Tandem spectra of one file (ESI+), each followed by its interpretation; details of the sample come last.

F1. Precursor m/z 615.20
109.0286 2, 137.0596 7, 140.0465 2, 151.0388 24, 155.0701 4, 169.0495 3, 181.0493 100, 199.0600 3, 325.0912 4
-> No annotation. RT = 2.7 min

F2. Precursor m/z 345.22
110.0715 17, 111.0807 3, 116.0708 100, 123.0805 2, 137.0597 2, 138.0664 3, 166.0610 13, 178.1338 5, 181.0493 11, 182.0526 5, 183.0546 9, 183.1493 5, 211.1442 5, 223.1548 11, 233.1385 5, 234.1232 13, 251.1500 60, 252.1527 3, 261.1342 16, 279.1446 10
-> Fragments with one fitting formula: 116.0708 C5H10NO2+, 110.0715 C5H8N3+. Often a marker: 110.0715 (histidine immonium); isomers are possible. RT = 3.0 min

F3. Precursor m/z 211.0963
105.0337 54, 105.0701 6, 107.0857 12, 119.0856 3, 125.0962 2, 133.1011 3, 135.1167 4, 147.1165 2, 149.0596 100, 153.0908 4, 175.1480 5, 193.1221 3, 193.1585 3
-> Fragments with one fitting formula: 107.0857 C8H11+, 105.0701 C8H9+. RT = 2.9 min

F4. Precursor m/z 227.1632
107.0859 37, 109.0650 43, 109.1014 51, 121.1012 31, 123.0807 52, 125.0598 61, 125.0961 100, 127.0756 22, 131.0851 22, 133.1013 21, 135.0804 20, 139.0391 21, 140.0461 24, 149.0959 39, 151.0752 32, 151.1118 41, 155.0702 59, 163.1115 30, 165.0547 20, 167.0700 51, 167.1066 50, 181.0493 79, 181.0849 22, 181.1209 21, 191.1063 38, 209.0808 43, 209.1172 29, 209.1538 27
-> Fragments with one fitting formula: 155.0702 C8H11O3+, 151.1118 C10H15O+, 127.0756 C7H11O2+, 125.0961 C8H13O+, 125.0598 C7H9O2+, 123.0807 C8H11O+, 109.1014 C8H13+, 109.0650 C7H9O+, 107.0859 C8H11+. RT = 0.8 min

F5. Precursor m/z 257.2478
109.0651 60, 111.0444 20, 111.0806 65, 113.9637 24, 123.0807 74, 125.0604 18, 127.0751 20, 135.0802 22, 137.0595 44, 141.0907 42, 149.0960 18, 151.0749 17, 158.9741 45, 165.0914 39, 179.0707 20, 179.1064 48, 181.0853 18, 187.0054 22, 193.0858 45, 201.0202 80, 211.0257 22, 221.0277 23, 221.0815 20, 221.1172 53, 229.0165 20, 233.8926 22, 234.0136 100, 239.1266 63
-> Unknown. RT = 0.5 min

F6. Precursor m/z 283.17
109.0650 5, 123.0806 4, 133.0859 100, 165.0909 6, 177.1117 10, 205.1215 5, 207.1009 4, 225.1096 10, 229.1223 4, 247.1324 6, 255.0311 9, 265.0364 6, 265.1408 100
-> Fragments with one fitting formula: 133.0859 C6H13O3+, 109.0650 C7H9O+. Often a marker: 133.0859 (polyethylene glycol unit); isomers are possible. RT = 0.7 min

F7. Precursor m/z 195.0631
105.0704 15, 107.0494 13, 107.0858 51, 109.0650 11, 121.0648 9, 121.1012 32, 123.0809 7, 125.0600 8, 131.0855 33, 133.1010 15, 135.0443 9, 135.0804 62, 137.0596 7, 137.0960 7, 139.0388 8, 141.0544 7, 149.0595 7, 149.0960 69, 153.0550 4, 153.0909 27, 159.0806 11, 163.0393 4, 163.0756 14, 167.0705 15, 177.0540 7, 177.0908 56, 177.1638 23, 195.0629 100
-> Fragments with one fitting formula: 153.0550 C8H9O3+, 141.0544 C7H9O3+, 139.0388 C7H7O3+, 135.0804 C9H11O+, 125.0600 C7H9O2+, 123.0809 C8H11O+, 109.0650 C7H9O+. RT = 0.6 min

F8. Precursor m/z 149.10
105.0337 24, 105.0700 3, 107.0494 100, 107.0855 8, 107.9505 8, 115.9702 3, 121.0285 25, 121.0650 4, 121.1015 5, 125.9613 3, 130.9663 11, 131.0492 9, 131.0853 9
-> No annotation. RT = 1.3 min

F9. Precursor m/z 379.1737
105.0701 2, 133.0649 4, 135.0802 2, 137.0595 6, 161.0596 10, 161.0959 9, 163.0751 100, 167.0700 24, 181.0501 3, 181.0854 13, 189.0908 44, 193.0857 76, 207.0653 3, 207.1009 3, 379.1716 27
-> No confident match or formula. RT = 2.4 min

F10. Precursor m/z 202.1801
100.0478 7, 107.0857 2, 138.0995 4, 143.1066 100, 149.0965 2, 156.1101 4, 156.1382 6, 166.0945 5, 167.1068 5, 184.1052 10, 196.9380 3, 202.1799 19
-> Fragments with one fitting formula: 156.1382 C9H18NO+, 143.1066 C8H15O2+. RT = 0.7 min

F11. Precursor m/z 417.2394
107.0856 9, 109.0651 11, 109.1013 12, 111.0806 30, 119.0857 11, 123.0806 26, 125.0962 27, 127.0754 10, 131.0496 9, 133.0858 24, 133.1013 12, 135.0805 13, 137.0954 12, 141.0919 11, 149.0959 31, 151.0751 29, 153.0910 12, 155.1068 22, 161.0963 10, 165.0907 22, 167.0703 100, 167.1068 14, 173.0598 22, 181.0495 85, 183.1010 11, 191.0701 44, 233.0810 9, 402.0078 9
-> Fragments with one fitting formula: 167.1068 C10H15O2+, 167.0703 C9H11O3+, 155.1068 C9H15O2+, 153.0910 C9H13O2+, 149.0959 C10H13O+, 135.0805 C9H11O+, 133.1013 C10H13+, 133.0858 C6H13O3+, 127.0754 C7H11O2+, 125.0962 C8H13O+, 123.0806 C8H11O+, 119.0857 C9H11+, 111.0806 C7H11O+, 109.1013 C8H13+, 109.0651 C7H9O+, 107.0856 C8H11+. Often a marker: 133.0858 (polyethylene glycol unit); isomers are possible. RT = 3.0 min

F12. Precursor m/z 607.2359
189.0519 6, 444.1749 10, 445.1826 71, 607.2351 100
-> Unknown. RT = 2.5 min

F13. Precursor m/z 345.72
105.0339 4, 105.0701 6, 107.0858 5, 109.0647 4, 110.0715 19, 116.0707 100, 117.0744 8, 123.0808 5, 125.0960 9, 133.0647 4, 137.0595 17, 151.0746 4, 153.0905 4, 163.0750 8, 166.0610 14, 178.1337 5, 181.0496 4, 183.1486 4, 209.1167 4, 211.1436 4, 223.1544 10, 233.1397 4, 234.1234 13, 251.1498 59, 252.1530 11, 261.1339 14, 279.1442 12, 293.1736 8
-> Fragments with one fitting formula: 125.0960 C8H13O+, 116.0707 C5H10NO2+, 110.0715 C5H8N3+, 107.0858 C8H11+, 105.0701 C8H9+. Often a marker: 110.0715 (histidine immonium); isomers are possible. RT = 2.8 min

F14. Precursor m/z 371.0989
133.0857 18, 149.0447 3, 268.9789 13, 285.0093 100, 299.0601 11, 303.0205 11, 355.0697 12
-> Likely siloxane background ion. RT = 1.8 min

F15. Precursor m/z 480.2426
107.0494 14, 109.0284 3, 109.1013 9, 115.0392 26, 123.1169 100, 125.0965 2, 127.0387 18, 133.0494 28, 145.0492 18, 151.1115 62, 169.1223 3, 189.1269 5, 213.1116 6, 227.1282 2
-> Fragments with one fitting formula: 151.1115 C10H15O+, 133.0494 C5H9O4+, 127.0387 C6H7O3+, 123.1169 C9H15+, 115.0392 C5H7O3+, 109.1013 C8H13+, 107.0494 C7H7O+. RT = 3.2 min

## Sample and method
The study covers: Homo sapiens, Felis catus
Mass spectrometer: qExactive
Study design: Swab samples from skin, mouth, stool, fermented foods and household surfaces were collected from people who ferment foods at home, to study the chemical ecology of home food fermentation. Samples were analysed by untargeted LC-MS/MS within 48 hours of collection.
Sample: extract: 70% methanol swab extract; method: C18 reversed phase, positive mode, QExactive, data-dependent MS/MS
Study: Fermentation Festival Samples GNPS
